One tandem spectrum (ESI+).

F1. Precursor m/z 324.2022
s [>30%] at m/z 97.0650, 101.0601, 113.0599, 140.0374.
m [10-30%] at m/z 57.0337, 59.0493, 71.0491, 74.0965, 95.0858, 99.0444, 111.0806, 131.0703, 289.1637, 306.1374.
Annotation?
Likely formula C14H26O7 ([M+NH4]+, ion C14H30NO7+). Retention time: 3.9 min.
Fragment ions: 57.0337: C3H5O+ | 59.0493: C3H7O+ | 71.0491: C4H7O+ | 95.0858: C7H11+ | 97.0650: C6H9O+ | 99.0444: C5H7O2+ | 101.0601: C5H9O2+ | 111.0806: C7H11O+ | 113.0599: C6H9O2+ | 131.0703: C6H11O3+ | 289.1637: C14H25O6+ (H2O + NH3 lost)

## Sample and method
Organism listed for the study: Cyanobacteria
Mass spectrometer: Q Exactive
Preparation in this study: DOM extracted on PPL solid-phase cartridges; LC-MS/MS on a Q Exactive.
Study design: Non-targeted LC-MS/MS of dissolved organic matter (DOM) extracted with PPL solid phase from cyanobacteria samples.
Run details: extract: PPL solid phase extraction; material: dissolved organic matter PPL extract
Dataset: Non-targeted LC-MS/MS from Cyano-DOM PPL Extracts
